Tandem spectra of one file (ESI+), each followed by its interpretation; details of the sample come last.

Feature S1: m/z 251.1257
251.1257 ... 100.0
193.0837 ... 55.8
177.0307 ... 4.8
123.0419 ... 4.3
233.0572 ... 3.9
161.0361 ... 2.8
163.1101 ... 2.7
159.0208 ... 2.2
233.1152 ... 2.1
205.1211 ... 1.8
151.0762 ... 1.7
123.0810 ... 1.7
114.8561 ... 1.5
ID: C12H20NaO4+; most likely C12H20O4 as [M+Na]+. No structure assigned. (p = 0.72). Elutes at 242 s.
Peaks:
  163.1101 C9H16NaO+ (loss of C3H4O3)
  251.1257 precursor

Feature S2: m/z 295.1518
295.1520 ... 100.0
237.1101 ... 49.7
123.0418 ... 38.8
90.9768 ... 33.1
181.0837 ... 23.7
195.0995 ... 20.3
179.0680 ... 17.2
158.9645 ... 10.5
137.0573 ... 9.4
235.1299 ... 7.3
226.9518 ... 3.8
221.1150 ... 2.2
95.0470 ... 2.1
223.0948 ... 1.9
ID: Best ion formula, uncertain: C14H24NaO5+. (p = 0.58). Elutes at 243 s.
Peaks:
  95.0470 C4H8NaO+
  221.1150 C11H18NaO3+ (loss of C3H6O2)
  235.1299 C12H20NaO3+ (loss of C2H4O2)
  295.1520 precursor

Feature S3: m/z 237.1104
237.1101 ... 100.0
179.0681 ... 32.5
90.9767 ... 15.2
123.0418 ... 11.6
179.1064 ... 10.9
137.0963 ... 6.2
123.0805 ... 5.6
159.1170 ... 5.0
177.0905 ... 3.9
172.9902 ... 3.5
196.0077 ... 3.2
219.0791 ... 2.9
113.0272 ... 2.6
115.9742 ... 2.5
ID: C11H18NaO4+; most likely C11H18O4 as [M+Na]+. No structure assigned. This scan alone may not settle the call. (p = 0.73). Elutes at 245 s.
Peaks:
  137.0963 C9H13O+
  177.0905 C11H13O2+ (loss of H5NaO2)
  179.1064 C11H15O2+ (loss of H3NaO2)

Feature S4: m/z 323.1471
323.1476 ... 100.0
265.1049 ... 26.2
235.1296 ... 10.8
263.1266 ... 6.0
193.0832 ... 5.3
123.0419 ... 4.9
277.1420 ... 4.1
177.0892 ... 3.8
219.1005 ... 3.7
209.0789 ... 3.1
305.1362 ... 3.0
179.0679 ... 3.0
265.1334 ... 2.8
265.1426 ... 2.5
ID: C15H24NaO6+; most likely C15H24O6 as [M+Na]+. No structure assigned. (p = 0.85). Elutes at 245 s.
Peaks:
  177.0892 C9H14NaO2+
  209.0789 C9H14NaO4+
  265.1049 C12H18NaO5+ (loss of C3H6O)
  277.1420 C14H22NaO4+ (loss of CH2O2)
  305.1362 C15H22NaO5+ (loss of H2O)
  323.1476 precursor

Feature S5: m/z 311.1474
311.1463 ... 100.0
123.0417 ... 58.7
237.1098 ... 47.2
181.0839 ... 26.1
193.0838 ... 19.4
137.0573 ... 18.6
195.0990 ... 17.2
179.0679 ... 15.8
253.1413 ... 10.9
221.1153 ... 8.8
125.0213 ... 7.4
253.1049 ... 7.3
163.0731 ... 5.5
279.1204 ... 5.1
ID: C14H24NaO6+; most likely C14H24O6 as [M+Na]+. No structure assigned. (p = 0.85). Elutes at 247 s.
Peaks:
  125.0213 C4H6NaO3+
  163.0731 C8H12NaO2+
  221.1153 C11H18NaO3+ (loss of C3H6O3)
  253.1049 C11H18NaO5+ (loss of C3H6O)
  253.1413 C12H22NaO4+ (loss of C2H2O2)
  279.1204 C13H20NaO5+ (loss of CH4O)
  311.1463 precursor

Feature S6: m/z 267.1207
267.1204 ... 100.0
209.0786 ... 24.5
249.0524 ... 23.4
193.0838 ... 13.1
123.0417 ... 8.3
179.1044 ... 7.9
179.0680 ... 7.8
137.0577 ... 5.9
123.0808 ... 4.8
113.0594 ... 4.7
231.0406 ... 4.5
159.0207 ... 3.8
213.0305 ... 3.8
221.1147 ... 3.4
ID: C12H20NaO5+; most likely C12H20O5 as [M+Na]+. No structure assigned. (p = 0.75). Elutes at 247 s.
Peaks:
  113.0594 C6H9O2+
  179.1044 C9H16NaO2+ (loss of C3H4O3)
  209.0786 C9H14NaO4+ (loss of C3H6O)
  221.1147 C11H18NaO3+ (loss of CH2O2)
  267.1204 precursor

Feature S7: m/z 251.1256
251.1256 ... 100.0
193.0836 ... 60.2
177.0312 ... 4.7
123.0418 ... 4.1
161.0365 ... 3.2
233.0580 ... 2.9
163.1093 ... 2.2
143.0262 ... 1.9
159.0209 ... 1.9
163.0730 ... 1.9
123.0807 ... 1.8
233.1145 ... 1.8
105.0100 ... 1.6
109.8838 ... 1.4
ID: C12H20NaO4+; most likely C12H20O4 as [M+Na]+. No structure assigned. (p = 0.72). Elutes at 248 s.

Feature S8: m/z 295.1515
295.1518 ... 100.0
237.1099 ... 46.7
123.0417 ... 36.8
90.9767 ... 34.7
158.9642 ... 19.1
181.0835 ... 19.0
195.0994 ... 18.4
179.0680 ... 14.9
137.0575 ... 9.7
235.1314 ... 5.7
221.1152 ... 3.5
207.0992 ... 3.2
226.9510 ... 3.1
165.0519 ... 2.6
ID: Best ion formula, uncertain: C14H24NaO5+. (p = 0.58). Elutes at 248 s.
Peaks:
  165.0519 C7H10NaO3+
  207.0992 C10H16NaO3+ (loss of C4H8O2)
  221.1152 C11H18NaO3+ (loss of C3H6O2)
  235.1314 C12H20NaO3+ (loss of C2H4O2)
  295.1518 precursor

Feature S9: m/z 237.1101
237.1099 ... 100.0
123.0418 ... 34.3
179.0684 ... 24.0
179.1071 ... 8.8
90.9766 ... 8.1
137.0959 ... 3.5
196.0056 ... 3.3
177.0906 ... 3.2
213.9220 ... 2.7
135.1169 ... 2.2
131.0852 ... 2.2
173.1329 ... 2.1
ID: C11H18NaO4+; most likely C11H18O4 as [M+Na]+. No structure assigned. (p = 0.80). Elutes at 250 s.
Peaks:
  131.0852 C10H11+
  135.1169 C10H15+
  137.0959 C9H13O+
  177.0906 C11H13O2+ (loss of H5NaO2)
  179.1071 C11H15O2+ (loss of H3NaO2)

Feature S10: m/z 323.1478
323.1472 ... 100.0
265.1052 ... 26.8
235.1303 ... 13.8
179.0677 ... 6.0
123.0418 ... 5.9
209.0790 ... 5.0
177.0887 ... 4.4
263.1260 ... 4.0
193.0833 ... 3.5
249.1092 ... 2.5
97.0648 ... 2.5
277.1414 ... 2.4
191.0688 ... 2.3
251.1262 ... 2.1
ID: C15H24NaO6+; most likely C15H24O6 as [M+Na]+. No structure assigned. (p = 0.87). Elutes at 251 s.
Peaks:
  97.0648 C6H9O+
  177.0887 C9H14NaO2+
  191.0688 C9H12NaO3+
  209.0790 C9H14NaO4+
  235.1303 C12H20NaO3+ (loss of C3H4O3)
  249.1092 C12H18NaO4+ (loss of C3H6O2)
  251.1262 C12H20NaO4+ (loss of C3H4O2)
  263.1260 C13H20NaO4+ (loss of C2H4O2)
  265.1052 C12H18NaO5+ (loss of C3H6O)
  277.1414 C14H22NaO4+ (loss of CH2O2)
  323.1472 precursor

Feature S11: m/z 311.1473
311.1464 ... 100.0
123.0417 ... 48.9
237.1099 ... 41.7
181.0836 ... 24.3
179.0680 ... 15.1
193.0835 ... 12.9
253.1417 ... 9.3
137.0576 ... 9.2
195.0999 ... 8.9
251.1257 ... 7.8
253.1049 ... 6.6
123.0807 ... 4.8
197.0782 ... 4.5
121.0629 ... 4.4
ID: C14H24NaO6+; most likely C14H24O6 as [M+Na]+. No structure assigned. (p = 0.86). Elutes at 252 s.
Peaks:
  121.0629 C6H10NaO+
  197.0782 C8H14NaO4+
  251.1257 C12H20NaO4+ (loss of C2H4O2)
  253.1049 C11H18NaO5+ (loss of C3H6O)
  253.1417 C12H22NaO4+ (loss of C2H2O2)
  311.1464 precursor

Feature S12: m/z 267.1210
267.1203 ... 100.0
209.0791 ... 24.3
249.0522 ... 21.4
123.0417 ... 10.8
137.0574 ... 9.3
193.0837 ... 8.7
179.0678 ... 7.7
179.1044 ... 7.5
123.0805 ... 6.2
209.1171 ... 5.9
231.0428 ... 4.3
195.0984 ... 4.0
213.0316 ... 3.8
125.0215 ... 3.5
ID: C12H20NaO5+; most likely C12H20O5 as [M+Na]+. No structure assigned. (p = 0.76). Elutes at 253 s.
Peaks:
  125.0215 C4H6NaO3+
  179.1044 C9H16NaO2+ (loss of C3H4O3)
  209.0791 C9H14NaO4+ (loss of C3H6O)
  209.1171 C12H17O3+ (loss of H3NaO2)
  267.1203 precursor

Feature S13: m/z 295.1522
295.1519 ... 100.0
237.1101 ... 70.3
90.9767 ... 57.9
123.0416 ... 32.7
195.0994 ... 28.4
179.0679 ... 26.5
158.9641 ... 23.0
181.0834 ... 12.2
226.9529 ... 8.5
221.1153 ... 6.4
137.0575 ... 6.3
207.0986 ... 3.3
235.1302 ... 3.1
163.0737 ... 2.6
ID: Best ion formula, uncertain: C14H24NaO5+. (p = 0.58). Elutes at 254 s.
Peaks:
  207.0986 C10H16NaO3+ (loss of C4H8O2)
  221.1153 C11H18NaO3+ (loss of C3H6O2)
  235.1302 C12H20NaO3+ (loss of C2H4O2)
  295.1519 precursor

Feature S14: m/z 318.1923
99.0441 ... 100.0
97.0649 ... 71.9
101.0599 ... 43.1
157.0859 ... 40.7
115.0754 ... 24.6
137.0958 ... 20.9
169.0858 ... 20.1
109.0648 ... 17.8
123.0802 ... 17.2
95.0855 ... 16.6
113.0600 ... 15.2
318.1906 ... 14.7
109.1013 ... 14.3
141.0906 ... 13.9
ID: C15H28NO6+; most likely C15H24O6 as [M+NH4]+. No structure assigned. (p = 0.87). Elutes at 254 s.
Structure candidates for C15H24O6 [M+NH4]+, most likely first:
  CC=COC1C(C2COC(C)(C)O2)OC2OC(C)(C)OC21 0.11
  other 0.89
Peaks:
  95.0855 C7H11+
  97.0649 C6H9O+
  99.0441 C5H7O2+
  101.0599 C5H9O2+
  109.0648 C7H9O+
  109.1013 C8H13+
  113.0600 C6H9O2+
  115.0754 C6H11O2+
  137.0958 C9H13O+
  141.0906 C8H13O2+
  157.0859 C8H13O3+
  169.0858 C9H13O3+
  318.1906 precursor

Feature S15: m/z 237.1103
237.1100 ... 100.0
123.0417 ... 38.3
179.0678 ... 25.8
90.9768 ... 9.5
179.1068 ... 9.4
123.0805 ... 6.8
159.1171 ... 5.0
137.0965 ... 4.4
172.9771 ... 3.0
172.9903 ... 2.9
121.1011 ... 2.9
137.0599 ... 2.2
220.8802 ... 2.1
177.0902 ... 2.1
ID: C11H18NaO4+; most likely C11H18O4 as [M+Na]+. No structure assigned. (p = 0.80). Elutes at 255 s.
Peaks:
  121.1011 C9H13+
  137.0965 C9H13O+
  177.0902 C11H13O2+ (loss of H5NaO2)
  179.1068 C11H15O2+ (loss of H3NaO2)

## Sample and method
Acquired on: Q Exactive
Run type: blank
Study: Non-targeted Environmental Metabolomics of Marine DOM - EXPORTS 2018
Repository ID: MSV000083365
